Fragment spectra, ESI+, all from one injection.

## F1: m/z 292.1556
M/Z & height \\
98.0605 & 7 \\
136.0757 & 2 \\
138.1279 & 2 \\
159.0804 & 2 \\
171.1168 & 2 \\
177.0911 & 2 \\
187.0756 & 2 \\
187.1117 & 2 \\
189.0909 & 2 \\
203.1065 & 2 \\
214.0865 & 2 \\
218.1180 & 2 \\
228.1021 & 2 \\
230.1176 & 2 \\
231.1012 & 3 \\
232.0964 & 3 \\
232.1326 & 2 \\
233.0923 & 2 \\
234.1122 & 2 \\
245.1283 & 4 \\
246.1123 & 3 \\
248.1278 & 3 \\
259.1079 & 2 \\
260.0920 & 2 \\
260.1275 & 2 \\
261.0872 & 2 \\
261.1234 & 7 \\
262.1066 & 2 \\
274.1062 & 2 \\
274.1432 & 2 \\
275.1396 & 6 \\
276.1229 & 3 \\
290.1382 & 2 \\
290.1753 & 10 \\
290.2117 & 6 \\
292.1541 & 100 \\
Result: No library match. Formula: undetermined. Mass differences fit C2H6O to 246.1123. Low-mass fragments fit 171.1168 C13H15+, 138.1279 C9H16N+, 98.0605 C5H8NO+. Retention 3.8 min.

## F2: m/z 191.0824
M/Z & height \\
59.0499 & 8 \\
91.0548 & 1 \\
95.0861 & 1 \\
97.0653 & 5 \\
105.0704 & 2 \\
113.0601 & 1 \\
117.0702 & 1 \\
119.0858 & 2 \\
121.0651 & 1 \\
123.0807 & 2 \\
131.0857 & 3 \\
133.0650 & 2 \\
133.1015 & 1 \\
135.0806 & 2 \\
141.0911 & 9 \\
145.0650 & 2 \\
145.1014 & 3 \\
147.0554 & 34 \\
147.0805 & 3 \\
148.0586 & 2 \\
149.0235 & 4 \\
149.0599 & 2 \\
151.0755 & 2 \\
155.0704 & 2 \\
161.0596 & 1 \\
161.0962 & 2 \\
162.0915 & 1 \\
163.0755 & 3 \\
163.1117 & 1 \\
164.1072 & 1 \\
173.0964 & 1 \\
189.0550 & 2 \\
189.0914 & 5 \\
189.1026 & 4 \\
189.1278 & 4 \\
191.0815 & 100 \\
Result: Tentatively 3-(2-Hydroxyethyl)quinazolin-4(3H)-one, O=c1c2ccccc2ncn1CCO or a related isomer (C10H10N2O2, [M+H]+). Retention 3.8 min.
Peak formulas, by exact mass: m/z 191.0815 C10H11N2O2+ (precursor) | m/z 151.0755 C9H11O2+ (CN2 lost) | m/z 149.0599 C9H9O2+ (CH2N2 lost) | m/z 147.0554 C8H7N2O+ (C2H4O lost) | m/z 135.0806 C9H11O+ (CN2O lost) | m/z 133.0650 C9H9O+ (CH2N2O lost) | m/z 123.0807 C8H11O+ (C2N2O lost) | m/z 119.0858 C9H11+ (CN2O2 lost) | m/z 117.0702 C9H9+ (CH2N2O2 lost) | m/z 105.0704 C8H9+ (C2H2N2O2 lost) | m/z 97.0653 C6H9O+ (C4H2N2O lost) | m/z 59.0499 C3H7O+
Structure candidates for C10H10N2O2 [M+H]+, most likely first: 3-(2-Hydroxyethyl)quinazolin-4(3H)-one, O=c1c2ccccc2ncn1CCO 0.16 | something else 0.84

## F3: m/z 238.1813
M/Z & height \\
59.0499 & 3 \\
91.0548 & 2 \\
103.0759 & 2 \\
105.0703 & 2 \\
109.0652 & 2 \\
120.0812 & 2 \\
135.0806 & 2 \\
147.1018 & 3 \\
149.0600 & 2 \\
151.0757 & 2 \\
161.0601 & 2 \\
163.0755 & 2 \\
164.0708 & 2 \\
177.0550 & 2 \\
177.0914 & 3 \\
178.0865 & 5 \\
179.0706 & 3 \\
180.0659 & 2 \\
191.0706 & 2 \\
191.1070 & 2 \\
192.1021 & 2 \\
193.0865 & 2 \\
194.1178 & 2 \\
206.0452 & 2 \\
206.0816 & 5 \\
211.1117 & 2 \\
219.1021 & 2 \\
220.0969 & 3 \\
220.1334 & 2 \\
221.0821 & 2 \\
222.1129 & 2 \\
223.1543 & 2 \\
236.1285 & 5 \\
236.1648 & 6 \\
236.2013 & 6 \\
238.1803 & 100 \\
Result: Ion formula probably C14H24NO2+. Retention 3.8 min.

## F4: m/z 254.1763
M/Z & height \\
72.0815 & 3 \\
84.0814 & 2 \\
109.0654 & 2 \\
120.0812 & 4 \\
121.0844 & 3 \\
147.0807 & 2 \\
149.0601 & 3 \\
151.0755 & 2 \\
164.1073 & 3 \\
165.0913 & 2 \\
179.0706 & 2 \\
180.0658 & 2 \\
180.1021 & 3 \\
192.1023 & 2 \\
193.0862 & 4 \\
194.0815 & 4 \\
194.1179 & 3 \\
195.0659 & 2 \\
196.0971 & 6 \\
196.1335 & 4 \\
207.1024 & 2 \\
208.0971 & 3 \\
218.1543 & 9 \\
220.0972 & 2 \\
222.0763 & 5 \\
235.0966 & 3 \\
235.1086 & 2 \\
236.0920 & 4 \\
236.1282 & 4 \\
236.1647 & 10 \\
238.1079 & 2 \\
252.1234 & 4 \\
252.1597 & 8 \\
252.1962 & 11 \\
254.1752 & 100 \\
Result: C14H24NO3+; most likely C14H23NO3 as [M+H]+. No structure assigned. Retention 3.8 min.

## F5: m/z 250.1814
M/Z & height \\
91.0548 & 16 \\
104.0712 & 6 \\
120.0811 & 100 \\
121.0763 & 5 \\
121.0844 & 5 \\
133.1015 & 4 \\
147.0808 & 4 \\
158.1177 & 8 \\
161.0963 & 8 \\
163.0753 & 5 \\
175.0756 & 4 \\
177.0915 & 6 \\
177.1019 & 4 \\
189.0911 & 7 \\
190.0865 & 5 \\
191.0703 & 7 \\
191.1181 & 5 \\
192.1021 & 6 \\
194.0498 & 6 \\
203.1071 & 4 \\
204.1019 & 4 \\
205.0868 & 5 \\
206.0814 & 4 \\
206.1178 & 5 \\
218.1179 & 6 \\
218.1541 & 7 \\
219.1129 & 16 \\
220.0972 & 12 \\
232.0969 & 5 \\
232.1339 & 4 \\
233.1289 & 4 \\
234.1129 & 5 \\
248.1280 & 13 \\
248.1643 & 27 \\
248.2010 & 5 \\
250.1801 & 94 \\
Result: C15H24NO2+; most likely C15H23NO2 as [M+H]+. No structure assigned. Retention 3.8 min.
Peak formulas, by exact mass: m/z 250.1801 C15H24NO2+ (precursor) | m/z 218.1541 C14H20NO+ (CH4O lost) | m/z 206.1178 C12H16NO2+ (C3H8 lost) | m/z 192.1021 C11H14NO2+ (C4H10 lost) | m/z 177.0915 C11H13O2+ (C4H11N lost) | m/z 163.0753 C10H11O2+ (C5H13N lost) | m/z 161.0963 C11H13O+ (C4H11NO lost) | m/z 158.1177 C8H16NO2+ (C7H8 lost) | m/z 147.0808 C10H11O+ | m/z 120.0811 C8H10N+ | m/z 104.0712 C4H10NO2+ | m/z 91.0548 C7H7+

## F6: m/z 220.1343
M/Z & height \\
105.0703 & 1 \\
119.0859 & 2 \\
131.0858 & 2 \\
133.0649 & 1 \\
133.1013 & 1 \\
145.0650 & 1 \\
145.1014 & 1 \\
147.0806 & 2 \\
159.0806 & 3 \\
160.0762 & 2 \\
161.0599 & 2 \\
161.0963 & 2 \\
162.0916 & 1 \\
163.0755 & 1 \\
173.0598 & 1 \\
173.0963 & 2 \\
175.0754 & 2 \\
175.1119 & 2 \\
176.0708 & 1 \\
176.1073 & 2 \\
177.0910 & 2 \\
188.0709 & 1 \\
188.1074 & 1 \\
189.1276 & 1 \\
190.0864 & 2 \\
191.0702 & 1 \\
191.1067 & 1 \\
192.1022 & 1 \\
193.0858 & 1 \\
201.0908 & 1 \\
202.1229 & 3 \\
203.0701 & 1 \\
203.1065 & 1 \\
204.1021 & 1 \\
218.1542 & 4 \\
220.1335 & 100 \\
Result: C13H18NO2+; most likely C13H17NO2 as [M+H]+. No structure assigned. Retention 3.8 min.
Peak formulas, by exact mass: m/z 220.1335 C13H18NO2+ (precursor) | m/z 204.1021 C12H14NO2+ (CH4 lost) | m/z 203.1065 C13H15O2+ (NH3 lost) | m/z 202.1229 C13H16NO+ (H2O lost) | m/z 192.1022 C11H14NO2+ (C2H4 lost) | m/z 191.1067 C12H15O2+ (CH3N lost) | m/z 190.0864 C11H12NO2+ (C2H6 lost) | m/z 188.1074 C12H14NO+ (CH4O lost) | m/z 177.0910 C11H13O2+ (C2H5N lost) | m/z 176.1073 C11H14NO+ (C2H4O lost) | m/z 176.0708 C10H10NO2+ (C3H8 lost) | m/z 175.1119 C12H15O+ (CH3NO lost) | m/z 175.0754 C11H11O2+ (C2H7N lost) | m/z 173.0963 C12H13O+ (CH5NO lost) | m/z 163.0755 C10H11O2+ (C3H7N lost) | m/z 162.0916 C10H12NO+ (C3H6O lost) | m/z 161.0963 C11H13O+ (C2H5NO lost) | m/z 161.0599 C10H9O2+ (C3H9N lost) | m/z 160.0762 C10H10NO+ (C3H8O lost) | m/z 159.0806 C11H11O+ (C2H7NO lost) | m/z 147.0806 C10H11O+ (C3H7NO lost) | m/z 145.1014 C11H13+ (C2H5NO2 lost) | m/z 145.0650 C10H9O+ (C3H9NO lost) | m/z 133.1013 C10H13+ (C3H5NO2 lost) | m/z 133.0649 C9H9O+ (C4H9NO lost) | m/z 131.0858 C10H11+ (C3H7NO2 lost) | m/z 119.0859 C9H11+ | m/z 105.0703 C8H9+

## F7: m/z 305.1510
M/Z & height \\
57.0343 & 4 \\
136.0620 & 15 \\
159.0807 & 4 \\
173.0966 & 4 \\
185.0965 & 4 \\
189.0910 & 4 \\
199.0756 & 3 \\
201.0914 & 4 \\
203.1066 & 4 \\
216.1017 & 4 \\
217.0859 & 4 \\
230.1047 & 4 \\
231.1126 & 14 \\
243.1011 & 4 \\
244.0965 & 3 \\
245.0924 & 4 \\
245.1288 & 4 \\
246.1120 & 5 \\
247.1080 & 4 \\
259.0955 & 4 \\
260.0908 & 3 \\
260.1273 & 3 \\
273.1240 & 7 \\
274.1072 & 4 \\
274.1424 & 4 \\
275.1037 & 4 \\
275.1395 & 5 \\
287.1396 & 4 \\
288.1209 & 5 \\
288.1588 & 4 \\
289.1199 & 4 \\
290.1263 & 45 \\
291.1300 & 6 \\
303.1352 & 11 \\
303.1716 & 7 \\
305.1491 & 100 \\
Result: Ion formula probably C16H21N2O4+. Retention 3.8 min.
Peak formulas, by exact mass: m/z 305.1491 C16H21N2O4+ (precursor) | m/z 290.1263 C15H18N2O4+• | m/z 289.1199 C15H17N2O4+ (CH4 lost) | m/z 287.1396 C16H19N2O3+ (H2O lost) | m/z 275.1395 C15H19N2O3+ (CH2O lost) | m/z 275.1037 C14H15N2O4+ (C2H6 lost) | m/z 274.1072 C15H16NO4+ (CH5N lost) | m/z 273.1240 C15H17N2O3+ (CH4O lost) | m/z 260.1273 C15H18NO3+ (CH3NO lost) | m/z 247.1080 C13H15N2O3+ (C3H6O lost) | m/z 246.1120 C14H16NO3+ (C2H5NO lost) | m/z 245.1288 C14H17N2O2+ (C2H4O2 lost) | m/z 245.0924 C13H13N2O3+ (C3H8O lost) | m/z 244.0965 C14H14NO3+ (C2H7NO lost) | m/z 243.1011 C15H15O3+ (CH6N2O lost) | m/z 231.1126 C13H15N2O2+ (C3H6O2 lost) | m/z 217.0859 C13H13O3+ (C3H8N2O lost) | m/z 216.1017 C13H14NO2+ (C3H7NO2 lost) | m/z 203.1066 C13H15O2+ | m/z 201.0914 C13H13O2+ | m/z 199.0756 C13H11O2+ | m/z 189.0910 C12H13O2+ | m/z 185.0965 C13H13O+ | m/z 173.0966 C12H13O+ | m/z 159.0807 C11H11O+ | m/z 57.0343 C3H5O+

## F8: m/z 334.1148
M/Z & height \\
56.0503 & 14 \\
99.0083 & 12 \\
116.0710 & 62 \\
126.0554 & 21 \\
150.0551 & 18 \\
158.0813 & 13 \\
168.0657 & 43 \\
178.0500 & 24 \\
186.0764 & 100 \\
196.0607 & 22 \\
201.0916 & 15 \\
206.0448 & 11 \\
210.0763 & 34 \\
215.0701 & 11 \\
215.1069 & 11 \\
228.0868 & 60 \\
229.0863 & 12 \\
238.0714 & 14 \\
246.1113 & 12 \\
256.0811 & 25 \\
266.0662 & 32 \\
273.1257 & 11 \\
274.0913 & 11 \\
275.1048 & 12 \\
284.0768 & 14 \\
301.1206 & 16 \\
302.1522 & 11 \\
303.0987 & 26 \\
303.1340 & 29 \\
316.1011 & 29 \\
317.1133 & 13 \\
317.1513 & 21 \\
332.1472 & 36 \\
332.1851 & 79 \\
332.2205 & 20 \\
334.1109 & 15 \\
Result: C13H20NO9+; most likely C13H19NO9 as [M+H]+. No structure assigned. Retention 3.8 min.
Peak formulas, by exact mass: m/z 334.1109 C13H20NO9+ (precursor) | m/z 284.0768 C12H14NO7+ (CH6O2 lost) | m/z 274.0913 C11H16NO7+ (C2H4O2 lost) | m/z 266.0662 C12H12NO6+ (CH8O3 lost) | m/z 256.0811 C11H14NO6+ (C2H6O3 lost) | m/z 238.0714 C11H12NO5+ (C2H8O4 lost) | m/z 228.0868 C10H14NO5+ | m/z 210.0763 C10H12NO4+ | m/z 206.0448 C10H8NO4+ | m/z 196.0607 C9H10NO4+ | m/z 186.0764 C8H12NO4+ | m/z 178.0500 C9H8NO3+ | m/z 168.0657 C8H10NO3+ | m/z 158.0813 C7H12NO3+ | m/z 150.0551 C8H8NO2+ | m/z 126.0554 C6H8NO2+ | m/z 116.0710 C5H10NO2+ | m/z 99.0083 C4H3O3+ | m/z 56.0503 C3H6N+

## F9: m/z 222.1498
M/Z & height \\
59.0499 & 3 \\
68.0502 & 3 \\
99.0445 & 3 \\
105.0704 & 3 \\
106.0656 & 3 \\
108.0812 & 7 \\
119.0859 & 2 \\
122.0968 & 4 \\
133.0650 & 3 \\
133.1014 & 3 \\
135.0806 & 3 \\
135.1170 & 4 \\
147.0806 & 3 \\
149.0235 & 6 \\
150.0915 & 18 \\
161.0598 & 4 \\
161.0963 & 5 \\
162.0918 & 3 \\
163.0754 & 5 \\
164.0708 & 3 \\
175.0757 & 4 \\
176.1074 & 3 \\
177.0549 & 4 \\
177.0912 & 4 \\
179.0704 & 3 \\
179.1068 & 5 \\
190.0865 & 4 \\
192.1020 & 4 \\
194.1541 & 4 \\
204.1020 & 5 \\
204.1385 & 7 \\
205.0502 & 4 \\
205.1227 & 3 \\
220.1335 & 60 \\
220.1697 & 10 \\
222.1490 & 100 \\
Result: Ion formula C13H20NO2+; adduct and structure open. Retention 3.9 min.

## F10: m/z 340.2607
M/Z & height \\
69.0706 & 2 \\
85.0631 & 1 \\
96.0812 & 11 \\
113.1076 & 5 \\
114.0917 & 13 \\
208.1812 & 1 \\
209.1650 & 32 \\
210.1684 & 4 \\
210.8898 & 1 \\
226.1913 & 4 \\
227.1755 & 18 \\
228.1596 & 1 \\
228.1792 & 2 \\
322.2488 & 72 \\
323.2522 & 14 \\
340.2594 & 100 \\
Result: Likely O=C1CCCCCNC(=O)CCCCCNC(=O)CCCCCN1 (C18H33N3O3, [M+H]+). Class: Lactams. Retention 3.9 min.
Peak formulas, by exact mass: m/z 340.2594 C18H34N3O3+ (precursor) | m/z 322.2488 C18H32N3O2+ (H2O lost) | m/z 227.1755 C12H23N2O2+ | m/z 226.1913 C12H24N3O+ | m/z 209.1650 C12H21N2O+ | m/z 114.0917 C6H12NO+ | m/z 113.1076 C6H13N2+ | m/z 96.0812 C6H10N+
Structure candidates for C18H33N3O3 [M+H]+, most likely first: O=C1CCCCCNC(=O)CCCCCNC(=O)CCCCCN1 0.75 | something else 0.25

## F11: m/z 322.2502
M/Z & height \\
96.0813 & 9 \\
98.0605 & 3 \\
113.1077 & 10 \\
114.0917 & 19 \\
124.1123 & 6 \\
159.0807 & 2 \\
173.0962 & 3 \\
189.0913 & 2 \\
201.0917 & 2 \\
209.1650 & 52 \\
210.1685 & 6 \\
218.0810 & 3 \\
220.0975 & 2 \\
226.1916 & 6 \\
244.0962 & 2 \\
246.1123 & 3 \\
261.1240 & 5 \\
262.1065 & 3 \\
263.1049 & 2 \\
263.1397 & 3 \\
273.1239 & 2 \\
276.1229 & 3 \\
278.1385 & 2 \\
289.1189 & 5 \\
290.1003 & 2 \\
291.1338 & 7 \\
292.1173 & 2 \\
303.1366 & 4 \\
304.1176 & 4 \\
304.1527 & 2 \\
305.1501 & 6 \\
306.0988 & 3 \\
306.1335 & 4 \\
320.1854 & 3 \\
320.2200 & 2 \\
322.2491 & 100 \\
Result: Ion formula probably C18H32N3O2+. Retention 3.9 min.
Peak formulas, by exact mass: m/z 322.2491 C18H32N3O2+ (precursor) | m/z 226.1916 C12H24N3O+ (C6H8O lost) | m/z 209.1650 C12H21N2O+ | m/z 173.0962 C12H13O+ | m/z 159.0807 C11H11O+ | m/z 124.1123 C8H14N+ | m/z 114.0917 C6H12NO+ | m/z 113.1077 C6H13N2+ | m/z 98.0605 C5H8NO+ | m/z 96.0813 C6H10N+

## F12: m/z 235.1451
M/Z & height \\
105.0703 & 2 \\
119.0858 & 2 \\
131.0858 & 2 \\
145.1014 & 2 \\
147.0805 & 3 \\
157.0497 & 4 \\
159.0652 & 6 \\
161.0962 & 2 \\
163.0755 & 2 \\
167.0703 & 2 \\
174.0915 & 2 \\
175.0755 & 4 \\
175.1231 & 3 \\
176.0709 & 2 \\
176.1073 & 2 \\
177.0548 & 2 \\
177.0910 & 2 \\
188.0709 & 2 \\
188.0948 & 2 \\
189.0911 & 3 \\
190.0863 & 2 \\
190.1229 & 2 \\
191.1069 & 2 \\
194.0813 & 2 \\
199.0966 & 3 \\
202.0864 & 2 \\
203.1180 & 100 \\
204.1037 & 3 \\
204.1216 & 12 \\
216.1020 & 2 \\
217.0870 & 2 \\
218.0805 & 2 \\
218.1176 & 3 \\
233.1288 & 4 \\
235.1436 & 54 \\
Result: Ion formula probably C13H19N2O2+. Retention 3.9 min.
Peak formulas, by exact mass: m/z 235.1436 C13H19N2O2+ (precursor) | m/z 203.1180 C12H15N2O+ (CH4O lost)

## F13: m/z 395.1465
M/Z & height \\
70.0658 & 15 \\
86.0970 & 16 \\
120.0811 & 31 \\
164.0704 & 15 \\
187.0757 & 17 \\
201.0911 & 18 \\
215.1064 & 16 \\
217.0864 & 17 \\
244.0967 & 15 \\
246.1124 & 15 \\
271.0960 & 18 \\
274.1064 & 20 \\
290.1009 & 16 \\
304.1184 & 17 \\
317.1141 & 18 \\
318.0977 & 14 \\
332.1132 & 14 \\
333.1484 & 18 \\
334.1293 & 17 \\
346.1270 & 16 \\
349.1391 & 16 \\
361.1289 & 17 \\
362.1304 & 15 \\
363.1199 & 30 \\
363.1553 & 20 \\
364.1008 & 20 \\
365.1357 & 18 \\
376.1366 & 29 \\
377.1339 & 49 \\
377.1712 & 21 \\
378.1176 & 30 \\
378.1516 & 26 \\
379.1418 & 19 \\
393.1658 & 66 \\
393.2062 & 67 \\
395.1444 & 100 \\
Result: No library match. Formula: undetermined. Mass differences fit H2O to 377.1339, CH2O to 365.1357, CH4O to 363.1199, CH2O2 to 349.1391. Low-mass fragments fit 120.0811 C8H10N+, 86.0970 C5H12N+, 70.0658 C4H8N+. Commonly read as 120.0811 (phenylalanine immonium), 86.0970 (leucine or isoleucine immonium), 70.0658 (proline immonium), though other structures fit. Retention 3.9 min.

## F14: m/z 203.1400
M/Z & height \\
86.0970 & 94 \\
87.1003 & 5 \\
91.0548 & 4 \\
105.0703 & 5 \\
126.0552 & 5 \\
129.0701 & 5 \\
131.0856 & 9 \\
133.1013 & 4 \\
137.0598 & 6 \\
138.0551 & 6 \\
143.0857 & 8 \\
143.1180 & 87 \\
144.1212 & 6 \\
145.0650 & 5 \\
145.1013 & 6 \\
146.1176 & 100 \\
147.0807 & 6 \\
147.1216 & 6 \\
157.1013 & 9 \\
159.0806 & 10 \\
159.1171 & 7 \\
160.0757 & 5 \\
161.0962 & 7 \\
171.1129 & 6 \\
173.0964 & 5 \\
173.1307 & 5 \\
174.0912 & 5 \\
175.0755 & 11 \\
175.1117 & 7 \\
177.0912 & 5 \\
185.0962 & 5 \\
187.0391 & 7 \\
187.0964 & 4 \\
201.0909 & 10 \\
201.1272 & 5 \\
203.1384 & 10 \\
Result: C9H19N2O3+; most likely C9H18N2O3 as [M+H]+. No structure assigned. A better scan would help confirm this. Retention 3.9 min.
Peak formulas, by exact mass: m/z 203.1384 C9H19N2O3+ (precursor) | m/z 171.1129 C8H15N2O2+ (CH4O lost) | m/z 146.1176 C7H16NO2+ (C2H3NO lost) | m/z 143.1180 C7H15N2O+ (C2H4O2 lost) | m/z 126.0552 C6H8NO2+ (C3H11NO lost) | m/z 105.0703 C8H9+ (CH10N2O3 lost) | m/z 91.0548 C7H7+ | m/z 86.0970 C5H12N+
Structure candidates for C9H18N2O3 [M+H]+, most likely first: methyl (2S)-2-[(2-aminoacetyl)amino]-4-methylpentanoate, COC(=O)C(CC(C)C)NC(=O)CN 0.12 | something else 0.88

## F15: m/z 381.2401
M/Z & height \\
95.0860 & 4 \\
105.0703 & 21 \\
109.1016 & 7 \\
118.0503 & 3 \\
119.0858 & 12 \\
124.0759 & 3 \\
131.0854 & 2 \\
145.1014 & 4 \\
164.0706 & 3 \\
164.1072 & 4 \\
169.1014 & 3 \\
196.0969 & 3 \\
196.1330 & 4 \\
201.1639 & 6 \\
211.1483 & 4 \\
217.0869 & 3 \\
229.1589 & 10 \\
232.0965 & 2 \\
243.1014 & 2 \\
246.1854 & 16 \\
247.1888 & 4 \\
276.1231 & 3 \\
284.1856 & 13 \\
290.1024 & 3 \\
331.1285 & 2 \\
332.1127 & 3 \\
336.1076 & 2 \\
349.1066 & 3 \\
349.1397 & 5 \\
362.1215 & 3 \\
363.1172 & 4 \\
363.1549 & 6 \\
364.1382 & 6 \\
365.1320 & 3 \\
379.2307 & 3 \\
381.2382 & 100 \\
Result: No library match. Tentative formulas, best first: C20H33N2O5+ (score 0.23, explains 64%). Low-mass fragments fit 169.1014 C13H13+, 145.1014 C11H13+, 131.0854 C10H11+, 119.0858 C9H11+, 118.0503 C4H8NO3+, 109.1016 C8H13+, 105.0703 C8H9+, 95.0860 C7H11+. Retention 3.9 min.

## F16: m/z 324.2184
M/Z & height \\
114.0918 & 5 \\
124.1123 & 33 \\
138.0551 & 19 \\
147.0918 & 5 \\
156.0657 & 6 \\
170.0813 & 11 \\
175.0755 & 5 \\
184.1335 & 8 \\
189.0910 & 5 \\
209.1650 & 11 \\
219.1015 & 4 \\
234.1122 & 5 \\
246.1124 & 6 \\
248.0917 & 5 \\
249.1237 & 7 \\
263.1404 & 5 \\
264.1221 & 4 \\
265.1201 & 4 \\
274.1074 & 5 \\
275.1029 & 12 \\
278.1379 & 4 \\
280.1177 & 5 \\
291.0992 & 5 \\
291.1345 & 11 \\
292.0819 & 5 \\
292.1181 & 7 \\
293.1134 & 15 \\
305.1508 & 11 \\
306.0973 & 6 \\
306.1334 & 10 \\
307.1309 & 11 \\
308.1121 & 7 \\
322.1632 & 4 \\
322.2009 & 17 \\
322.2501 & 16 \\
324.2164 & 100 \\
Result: Ion formula probably C18H30NO4+. Retention 3.9 min.

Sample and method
Listed for the study as a whole: Synechococcus, environmental samples
Instrument: Q Exactive HF-X
Preparation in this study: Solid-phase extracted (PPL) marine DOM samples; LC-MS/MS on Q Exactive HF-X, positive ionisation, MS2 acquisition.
Method: positive mode, MS2, Q Exactive HF-X
Data set: DOM Interlab-LCMS 2021 - lab 18
Tags: DOM, Interlab LCMS
